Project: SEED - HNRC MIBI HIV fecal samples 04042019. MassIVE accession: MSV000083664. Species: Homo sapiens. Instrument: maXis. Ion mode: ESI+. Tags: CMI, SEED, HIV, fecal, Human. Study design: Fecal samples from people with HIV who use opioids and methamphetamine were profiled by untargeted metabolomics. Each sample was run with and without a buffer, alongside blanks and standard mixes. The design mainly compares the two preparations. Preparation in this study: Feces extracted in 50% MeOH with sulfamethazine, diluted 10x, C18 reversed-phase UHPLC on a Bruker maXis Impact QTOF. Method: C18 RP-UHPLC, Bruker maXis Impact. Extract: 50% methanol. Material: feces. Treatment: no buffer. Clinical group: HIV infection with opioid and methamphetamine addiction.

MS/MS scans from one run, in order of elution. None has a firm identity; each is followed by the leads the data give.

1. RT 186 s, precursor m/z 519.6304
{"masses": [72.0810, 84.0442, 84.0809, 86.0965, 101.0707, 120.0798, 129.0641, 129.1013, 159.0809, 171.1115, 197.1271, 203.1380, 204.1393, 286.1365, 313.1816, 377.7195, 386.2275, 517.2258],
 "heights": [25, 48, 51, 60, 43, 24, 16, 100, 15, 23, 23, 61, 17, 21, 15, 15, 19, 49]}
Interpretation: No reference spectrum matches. Formula: undetermined. Low-mass fragments fit 120.0798 C8H10N+, 101.0707 C4H9N2O+, 86.0965 C5H12N+, 84.0809 C5H10N+, 84.0442 C4H6NO+, 72.0810 C4H10N+. Possible markers: 120.0798 (phenylalanine immonium), 86.0965 (leucine or isoleucine immonium), 84.0809 (lysine or pipecolate immonium).

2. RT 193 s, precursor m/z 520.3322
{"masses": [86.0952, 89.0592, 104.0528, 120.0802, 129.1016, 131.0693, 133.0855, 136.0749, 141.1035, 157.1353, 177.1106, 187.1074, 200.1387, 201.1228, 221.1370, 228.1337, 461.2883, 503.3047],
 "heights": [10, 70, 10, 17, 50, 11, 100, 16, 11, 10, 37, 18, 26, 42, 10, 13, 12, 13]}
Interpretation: Likely undecaethylene glycol, OCCOCCOCCOCCOCCOCCOCCOCCOCCOCCOCCO (C22H46O12, [M+NH4]+). Likely class: Organooxygen compounds.
Fragment ions: 503.3047 C22H47O12+ | 221.1370 C10H21O5+ from *CCOCCOCCOCCOCCO | 177.1106 C8H17O4+ from *CCOCCOCCOCCO | 133.0855 C6H13O3+ from *CCOCCOCCO | 131.0693 C6H11O3+ | 89.0592 C4H9O2+ from *CCOCCO
Structure candidates for C22H46O12 [M+NH4]+, most likely first: undecaethylene glycol, OCCOCCOCCOCCOCCOCCOCCOCCOCCOCCOCCO 85% | none of these 15%

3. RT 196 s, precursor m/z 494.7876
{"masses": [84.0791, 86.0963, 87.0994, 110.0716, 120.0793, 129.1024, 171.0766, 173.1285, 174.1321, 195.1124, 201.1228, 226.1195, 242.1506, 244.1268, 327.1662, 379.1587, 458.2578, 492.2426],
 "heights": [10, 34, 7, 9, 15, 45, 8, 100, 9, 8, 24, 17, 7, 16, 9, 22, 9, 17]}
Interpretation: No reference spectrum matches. Formula: undetermined. Low-mass fragments fit 129.1024 C6H13N2O+, 120.0793 C8H10N+, 86.0963 C5H12N+. Possible markers: 86.0963 (leucine or isoleucine immonium).

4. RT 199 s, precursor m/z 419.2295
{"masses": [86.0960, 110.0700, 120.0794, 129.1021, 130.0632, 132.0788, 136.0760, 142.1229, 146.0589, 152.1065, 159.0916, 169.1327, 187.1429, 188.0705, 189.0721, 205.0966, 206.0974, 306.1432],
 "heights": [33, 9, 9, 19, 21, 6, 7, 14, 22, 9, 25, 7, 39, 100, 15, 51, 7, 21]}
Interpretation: Tentatively CCC(C)C(N)C(=O)NC(C(=O)NC(Cc1c[nH]c2ccccc12)C(=O)O)C(C)O or a related isomer (C21H30N4O5, [M+H]+).
Fragment ions: 306.1432 C15H20N3O4+ | 205.0966 C11H13N2O2+ | 188.0705 C11H10NO2+ | 187.1429 C9H19N2O2+ | 169.1327 C9H17N2O+ | 159.0916 C10H11N2+ | 152.1065 C9H14NO+ | 146.0589 C9H8NO+ | 142.1229 C8H16NO+ | 136.0760 C8H10NO+ | 129.1021 C6H13N2O+ | 120.0794 C8H10N+ | 110.0700 C5H8N3+ | 86.0960 C5H12N+
Structure candidates for C21H30N4O5 [M+H]+, most likely first: CCC(C)C(N)C(=O)NC(C(=O)NC(Cc1c[nH]c2ccccc12)C(=O)O)C(C)O 34% | CCC(C)C(NC(=O)C(N)C(C)O)C(=O)NC(Cc1c[nH]c2ccccc12)C(=O)O 3% | none of these 63%

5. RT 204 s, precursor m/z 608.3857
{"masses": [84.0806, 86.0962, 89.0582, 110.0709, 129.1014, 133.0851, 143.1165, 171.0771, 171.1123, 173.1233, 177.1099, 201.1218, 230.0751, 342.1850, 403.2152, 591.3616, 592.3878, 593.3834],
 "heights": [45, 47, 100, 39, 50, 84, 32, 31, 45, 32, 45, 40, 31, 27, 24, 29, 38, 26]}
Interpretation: The ion is C26H58NO14+. This scan alone may not settle the call.

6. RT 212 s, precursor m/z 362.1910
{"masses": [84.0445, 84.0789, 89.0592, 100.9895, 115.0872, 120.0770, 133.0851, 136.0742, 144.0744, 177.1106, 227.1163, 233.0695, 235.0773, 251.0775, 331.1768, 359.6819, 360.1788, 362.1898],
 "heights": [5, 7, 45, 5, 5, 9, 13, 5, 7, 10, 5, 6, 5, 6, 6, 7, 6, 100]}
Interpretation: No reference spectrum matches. Ranked ion formulas (unconfirmed): C15H28N3O7+ 0.10. Low-mass fragments fit 89.0592 C4H9O2+, 84.0445 C4H6NO+. Possible markers: 89.0592 (polyethylene glycol unit).

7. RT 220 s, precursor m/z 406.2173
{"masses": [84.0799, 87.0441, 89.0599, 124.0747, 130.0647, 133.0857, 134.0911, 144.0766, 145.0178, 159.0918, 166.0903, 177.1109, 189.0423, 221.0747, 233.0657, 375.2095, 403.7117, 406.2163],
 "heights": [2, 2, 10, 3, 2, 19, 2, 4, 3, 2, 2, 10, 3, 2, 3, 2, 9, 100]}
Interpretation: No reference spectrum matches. Ranked ion formulas (unconfirmed): C17H32N3O8+ 0.14. Low-mass fragments fit 133.0857 C6H13O3+, 130.0647 C9H8N+, 89.0599 C4H9O2+, 87.0441 C4H7O2+, 84.0799 C5H10N+. Possible markers: 133.0857 (polyethylene glycol unit), 89.0599 (polyethylene glycol unit).

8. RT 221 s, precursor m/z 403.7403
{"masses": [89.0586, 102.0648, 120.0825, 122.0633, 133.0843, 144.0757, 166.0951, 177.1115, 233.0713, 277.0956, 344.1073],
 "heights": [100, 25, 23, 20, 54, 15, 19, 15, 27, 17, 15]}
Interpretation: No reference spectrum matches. Formula: undetermined. Low-mass fragments fit 144.0757 C5H10N3O2+, 102.0648 C3H8N3O+, 89.0586 C4H9O2+. Possible markers: 89.0586 (polyethylene glycol unit).

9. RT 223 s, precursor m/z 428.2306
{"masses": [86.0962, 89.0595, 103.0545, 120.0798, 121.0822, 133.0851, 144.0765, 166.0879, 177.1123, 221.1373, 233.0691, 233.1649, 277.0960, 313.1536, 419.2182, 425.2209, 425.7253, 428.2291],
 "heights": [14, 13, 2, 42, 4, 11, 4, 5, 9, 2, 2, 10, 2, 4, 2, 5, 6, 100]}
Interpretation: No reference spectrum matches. Formula: undetermined. Low-mass fragments fit 120.0798 C8H10N+, 89.0595 C4H9O2+, 86.0962 C5H12N+. Possible markers: 120.0798 (phenylalanine immonium), 89.0595 (polyethylene glycol unit), 86.0962 (leucine or isoleucine immonium).

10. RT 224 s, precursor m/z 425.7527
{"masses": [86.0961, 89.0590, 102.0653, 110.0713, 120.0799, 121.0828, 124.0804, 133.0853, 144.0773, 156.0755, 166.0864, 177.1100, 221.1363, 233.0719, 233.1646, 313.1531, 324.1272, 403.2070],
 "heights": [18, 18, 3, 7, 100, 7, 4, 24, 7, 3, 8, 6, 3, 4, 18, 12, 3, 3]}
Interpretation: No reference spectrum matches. Formula: undetermined. Low-mass fragments fit 120.0799 C8H10N+, 89.0590 C4H9O2+, 86.0961 C5H12N+. Possible markers: 120.0799 (phenylalanine immonium), 89.0590 (polyethylene glycol unit), 86.0961 (leucine or isoleucine immonium).

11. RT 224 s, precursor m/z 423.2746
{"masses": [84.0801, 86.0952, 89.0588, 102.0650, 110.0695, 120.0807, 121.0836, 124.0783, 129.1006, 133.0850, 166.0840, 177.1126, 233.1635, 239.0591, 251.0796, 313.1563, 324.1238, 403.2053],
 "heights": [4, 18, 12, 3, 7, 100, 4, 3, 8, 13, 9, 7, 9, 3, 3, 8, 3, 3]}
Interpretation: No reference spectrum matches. Formula: undetermined. Low-mass fragments fit 120.0807 C8H10N+, 89.0588 C4H9O2+, 86.0952 C5H12N+. Possible markers: 120.0807 (phenylalanine immonium), 86.0952 (leucine or isoleucine immonium).

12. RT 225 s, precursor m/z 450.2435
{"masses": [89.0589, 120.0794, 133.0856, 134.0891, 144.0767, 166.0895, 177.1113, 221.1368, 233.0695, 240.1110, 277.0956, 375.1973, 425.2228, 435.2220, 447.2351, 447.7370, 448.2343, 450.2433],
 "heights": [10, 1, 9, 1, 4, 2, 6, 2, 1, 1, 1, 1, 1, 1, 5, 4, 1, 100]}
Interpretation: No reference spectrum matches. Formula: undetermined. Low-mass fragments fit 133.0856 C6H13O3+, 120.0794 C8H10N+, 89.0589 C4H9O2+. Possible markers: 133.0856 (polyethylene glycol unit), 89.0589 (polyethylene glycol unit).

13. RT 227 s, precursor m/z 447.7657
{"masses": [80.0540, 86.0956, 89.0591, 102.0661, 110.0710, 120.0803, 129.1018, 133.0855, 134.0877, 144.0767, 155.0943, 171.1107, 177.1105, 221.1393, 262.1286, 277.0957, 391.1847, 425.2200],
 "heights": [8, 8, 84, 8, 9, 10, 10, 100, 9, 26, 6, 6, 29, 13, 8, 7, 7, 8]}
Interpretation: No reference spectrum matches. Formula: undetermined. Low-mass fragments fit 133.0855 C6H13O3+, 129.1018 C6H13N2O+, 120.0803 C8H10N+, 89.0591 C4H9O2+, 86.0956 C5H12N+. Possible markers: 133.0855 (polyethylene glycol unit), 89.0591 (polyethylene glycol unit).

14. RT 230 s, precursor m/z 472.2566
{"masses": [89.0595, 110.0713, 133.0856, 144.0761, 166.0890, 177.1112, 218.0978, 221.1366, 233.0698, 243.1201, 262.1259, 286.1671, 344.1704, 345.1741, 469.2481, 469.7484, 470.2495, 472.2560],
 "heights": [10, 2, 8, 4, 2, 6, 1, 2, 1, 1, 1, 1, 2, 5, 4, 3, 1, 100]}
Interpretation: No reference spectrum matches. Formula: undetermined. Low-mass fragments fit 133.0856 C6H13O3+, 89.0595 C4H9O2+. Possible markers: 133.0856 (polyethylene glycol unit), 89.0595 (polyethylene glycol unit).

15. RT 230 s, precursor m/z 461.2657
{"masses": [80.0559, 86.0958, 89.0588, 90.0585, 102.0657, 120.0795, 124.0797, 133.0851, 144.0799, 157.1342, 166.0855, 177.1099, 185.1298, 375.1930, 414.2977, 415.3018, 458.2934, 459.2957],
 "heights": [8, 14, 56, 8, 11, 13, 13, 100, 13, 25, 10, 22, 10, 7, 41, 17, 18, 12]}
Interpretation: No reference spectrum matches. Formula: undetermined. Low-mass fragments fit 144.0799 C10H10N+, 120.0795 C8H10N+, 89.0588 C4H9O2+, 86.0958 C5H12N+. Possible markers: 89.0588 (polyethylene glycol unit).
